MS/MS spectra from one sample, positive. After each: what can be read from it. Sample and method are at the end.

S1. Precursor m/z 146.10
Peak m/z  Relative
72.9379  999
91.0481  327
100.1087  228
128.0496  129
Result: Likely inorganic or metal-containing ion. This scan alone may not settle the call. (p = 0.78). Eluted at 7.5 min.

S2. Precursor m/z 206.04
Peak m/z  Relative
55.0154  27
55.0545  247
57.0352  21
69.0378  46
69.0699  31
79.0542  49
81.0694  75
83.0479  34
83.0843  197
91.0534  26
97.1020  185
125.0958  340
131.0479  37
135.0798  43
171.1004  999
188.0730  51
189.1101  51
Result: Likely inorganic or metal-containing ion. This scan alone may not settle the call. (p = 0.78). Eluted at 7.4 min.

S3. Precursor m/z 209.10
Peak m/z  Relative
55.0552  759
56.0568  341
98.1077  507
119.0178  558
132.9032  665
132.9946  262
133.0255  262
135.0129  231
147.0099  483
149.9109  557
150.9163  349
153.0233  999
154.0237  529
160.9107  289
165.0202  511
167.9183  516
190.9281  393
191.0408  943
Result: Likely inorganic or metal-containing ion. This scan alone may not settle the call. (p = 0.78). Eluted at 7.5 min.

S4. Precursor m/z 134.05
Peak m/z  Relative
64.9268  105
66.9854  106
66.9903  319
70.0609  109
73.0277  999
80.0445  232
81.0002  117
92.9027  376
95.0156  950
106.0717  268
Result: Likely inorganic or metal-containing ion. This scan alone may not settle the call. (p = 0.78). Eluted at 7.5 min.

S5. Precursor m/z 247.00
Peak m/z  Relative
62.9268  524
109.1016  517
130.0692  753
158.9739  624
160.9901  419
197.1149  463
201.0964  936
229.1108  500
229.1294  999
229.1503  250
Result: Likely inorganic or metal-containing ion. This scan alone may not settle the call. (p = 0.78). Eluted at 7.5 min.

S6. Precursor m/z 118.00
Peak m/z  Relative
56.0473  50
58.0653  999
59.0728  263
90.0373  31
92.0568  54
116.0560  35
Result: Likely inorganic or metal-containing ion. This scan alone may not settle the call. (p = 0.78). Eluted at 7.5 min.

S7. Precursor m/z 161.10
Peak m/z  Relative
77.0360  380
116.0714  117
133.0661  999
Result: Likely inorganic or metal-containing ion. This scan alone may not settle the call. (p = 0.78). Eluted at 7.4 min.

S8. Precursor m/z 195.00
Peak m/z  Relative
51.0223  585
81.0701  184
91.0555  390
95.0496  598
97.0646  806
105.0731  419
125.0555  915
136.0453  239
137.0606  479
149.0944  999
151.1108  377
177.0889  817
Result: Formula: undetermined. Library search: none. Eluted at 7.5 min.

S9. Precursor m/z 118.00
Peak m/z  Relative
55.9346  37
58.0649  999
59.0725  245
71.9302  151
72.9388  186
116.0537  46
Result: Likely inorganic or metal-containing ion. This scan alone may not settle the call. (p = 0.78). Eluted at 7.5 min.

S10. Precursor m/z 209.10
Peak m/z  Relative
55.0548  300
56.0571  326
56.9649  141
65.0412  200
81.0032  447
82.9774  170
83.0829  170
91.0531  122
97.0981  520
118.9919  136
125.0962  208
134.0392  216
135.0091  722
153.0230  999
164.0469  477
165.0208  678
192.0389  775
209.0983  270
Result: Likely inorganic or metal-containing ion. This scan alone may not settle the call. (p = 0.78). Eluted at 7.5 min.

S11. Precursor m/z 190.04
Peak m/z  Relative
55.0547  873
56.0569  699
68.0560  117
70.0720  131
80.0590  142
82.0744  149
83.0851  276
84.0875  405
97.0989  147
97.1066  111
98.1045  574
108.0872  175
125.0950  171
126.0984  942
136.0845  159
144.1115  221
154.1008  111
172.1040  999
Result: Likely inorganic or metal-containing ion. This scan alone may not settle the call. (p = 0.78). Eluted at 7.5 min.

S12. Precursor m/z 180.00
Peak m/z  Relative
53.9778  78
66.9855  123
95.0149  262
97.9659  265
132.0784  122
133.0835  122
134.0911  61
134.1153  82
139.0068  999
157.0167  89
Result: Probably not a sample metabolite as such: calcium adduct ion, CaC6H8N2S+. (p = 0.60). Eluted at 7.5 min.

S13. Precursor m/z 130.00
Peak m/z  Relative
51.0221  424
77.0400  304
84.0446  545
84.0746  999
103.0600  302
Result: Likely inorganic or metal-containing ion. This scan alone may not settle the call. (p = 0.78). Eluted at 7.5 min.

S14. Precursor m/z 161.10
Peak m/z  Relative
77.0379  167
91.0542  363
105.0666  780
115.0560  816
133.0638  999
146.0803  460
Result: Likely inorganic or metal-containing ion. This scan alone may not settle the call. (p = 0.78). Eluted at 7.5 min.

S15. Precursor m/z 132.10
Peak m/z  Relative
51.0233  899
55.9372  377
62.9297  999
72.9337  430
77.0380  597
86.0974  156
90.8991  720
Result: Formula: undetermined. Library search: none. Eluted at 7.5 min.

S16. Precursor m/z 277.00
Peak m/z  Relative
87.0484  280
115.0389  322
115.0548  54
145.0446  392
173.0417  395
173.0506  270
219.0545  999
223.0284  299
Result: Likely inorganic or metal-containing ion. This scan alone may not settle the call. (p = 0.78). Eluted at 7.5 min.

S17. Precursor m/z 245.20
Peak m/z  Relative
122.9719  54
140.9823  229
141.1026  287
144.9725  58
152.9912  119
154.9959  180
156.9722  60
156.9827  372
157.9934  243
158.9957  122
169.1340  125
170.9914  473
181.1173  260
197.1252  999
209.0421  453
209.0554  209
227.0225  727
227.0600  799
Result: Likely inorganic or metal-containing ion. This scan alone may not settle the call. (p = 0.78). Eluted at 7.5 min.

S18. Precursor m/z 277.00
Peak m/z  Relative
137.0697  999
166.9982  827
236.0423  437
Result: Likely inorganic or metal-containing ion. This scan alone may not settle the call. (p = 0.78). Eluted at 7.5 min.

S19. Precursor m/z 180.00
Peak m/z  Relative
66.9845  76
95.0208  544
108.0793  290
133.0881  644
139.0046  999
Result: Likely inorganic or metal-containing ion. This scan alone may not settle the call. (p = 0.78). Eluted at 7.5 min.

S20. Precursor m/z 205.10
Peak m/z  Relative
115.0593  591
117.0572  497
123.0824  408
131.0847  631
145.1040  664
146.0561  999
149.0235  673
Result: Likely inorganic or metal-containing ion. This scan alone may not settle the call. (p = 0.78). Eluted at 7.5 min.

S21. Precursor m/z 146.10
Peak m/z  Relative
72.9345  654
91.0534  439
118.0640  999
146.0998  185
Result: Likely inorganic or metal-containing ion. This scan alone may not settle the call. (p = 0.78) The spectrum may be mixed. Eluted at 7.4 min.

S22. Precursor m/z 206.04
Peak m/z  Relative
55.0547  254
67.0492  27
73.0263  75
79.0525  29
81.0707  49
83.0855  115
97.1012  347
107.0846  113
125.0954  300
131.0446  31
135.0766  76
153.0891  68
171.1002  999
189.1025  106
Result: Likely inorganic or metal-containing ion. This scan alone may not settle the call. (p = 0.78). Eluted at 7.5 min.

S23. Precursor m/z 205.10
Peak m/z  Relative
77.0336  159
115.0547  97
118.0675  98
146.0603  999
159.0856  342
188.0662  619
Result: Likely inorganic or metal-containing ion. This scan alone may not settle the call. (p = 0.78). Eluted at 7.5 min.

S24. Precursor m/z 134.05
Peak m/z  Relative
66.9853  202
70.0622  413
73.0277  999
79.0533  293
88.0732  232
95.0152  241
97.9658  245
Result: Likely inorganic or metal-containing ion. This scan alone may not settle the call. (p = 0.78). Eluted at 7.4 min.

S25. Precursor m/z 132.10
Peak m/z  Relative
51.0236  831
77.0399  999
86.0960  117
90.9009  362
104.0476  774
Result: Fragments with one fitting formula: 86.0960 C5H12N+. Formula: undetermined. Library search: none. Eluted at 7.4 min.

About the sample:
Source: Mus musculus
Instrument: ABI Sciex 5600 TripleTOF
Material: serum
Treatment: none (chow diet)
Genotype: wild type
Sample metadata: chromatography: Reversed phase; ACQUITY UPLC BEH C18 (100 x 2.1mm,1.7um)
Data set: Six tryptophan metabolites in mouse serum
